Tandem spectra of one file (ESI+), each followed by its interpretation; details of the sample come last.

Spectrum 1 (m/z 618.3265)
large (> 30 %): 86.0602 [C4H8NO+], 244.1656 [C11H22N3O3+], 414.2348 [C18H32N5O6+], 618.3276 [precursor]
medium (10–30 %): 84.0809 [C5H10N+], 120.0808 [C8H10N+], 127.0866 [C6H11N2O+], 129.1022 [C6H13N2O+], 147.1128 [C6H15N2O2+], 171.0764 [C7H11N2O3+], 177.1023 [C10H13N2O+], 226.1551 [C11H20N3O2+], 301.1866 [C13H25N4O4+]
small (≤ 10 %): 101.1073 [C5H13N2+], 116.0708, 130.0862 [C6H12NO2+], 143.0816 [C6H11N2O2+], 155.0815 [C7H11N2O2+], 205.0971, 209.1278, 283.1760, 286.1394 [C12H20N3O5+], 396.2243 [C18H30N5O5+], 561.2529
Result: [M+H]+ of C29H43N7O8; probably NCCCCC(NC(=O)C1CCCN1C(=O)CNC(=O)C1CC(O)CN1C(=O)C(Cc1ccccc1)NC(=O)CN)C(=O)O or a near isomer. (p = 0.75). It comes off at 1.5 min.
Possible structures for C29H43N7O8 [M+H]+ (probability): NCCCCC(NC(=O)C1CCCN1C(=O)CNC(=O)C1CC(O)CN1C(=O)C(Cc1ccccc1)NC(=O)CN)C(=O)O (0.75) | none of these (0.25)

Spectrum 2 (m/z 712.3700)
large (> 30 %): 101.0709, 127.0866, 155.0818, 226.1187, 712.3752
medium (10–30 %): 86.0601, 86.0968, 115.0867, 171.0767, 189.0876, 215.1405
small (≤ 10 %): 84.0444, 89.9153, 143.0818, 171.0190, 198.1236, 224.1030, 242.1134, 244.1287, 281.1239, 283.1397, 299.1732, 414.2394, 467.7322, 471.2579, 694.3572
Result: Losses from the precursor: H2O to 694.3572. Low-mass fragments fit 171.0767 C7H11N2O3+, 155.0818 C7H11N2O2+, 143.0818 C6H11N2O2+, 127.0866 C6H11N2O+, 115.0867 C5H11N2O+, 101.0709 C4H9N2O+, 86.0968 C5H12N+, 86.0601 C4H8NO+, 84.0444 C4H6NO+. It comes off at 1.9 min.

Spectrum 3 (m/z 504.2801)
large (> 30 %): 405.2114 [C18H30N4NaO5+ (C5H9NO lost)], 504.2797 [precursor]
medium (10–30 %): 308.1580
small (≤ 10 %): 86.0966 [C5H12N+], 143.1181 [C7H15N2O+], 195.0740 [C7H12N2NaO3+], 387.1996
Result: Best ion formula, uncertain: C23H39N5NaO6+. (p = 0.69). It comes off at 2.1 min.

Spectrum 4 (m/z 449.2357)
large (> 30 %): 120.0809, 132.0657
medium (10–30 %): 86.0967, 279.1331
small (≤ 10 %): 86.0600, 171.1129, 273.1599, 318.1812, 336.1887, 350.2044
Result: Low-mass fragments fit 171.1129 C8H15N2O2+, 132.0657 C5H10NO3+, 120.0809 C8H10N+, 86.0967 C5H12N+, 86.0600 C4H8NO+. Tentative formulas, best first: C17H33N6O8+ 0.16. It comes off at 2.3 min.

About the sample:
Organism or sample type: Pseudomonas sp. 1606 and Bacillus
MS platform: Q Exactive
Preparation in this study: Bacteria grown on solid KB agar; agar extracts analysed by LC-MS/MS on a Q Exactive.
Time: 24 h
Project: Pseud Bac interaction
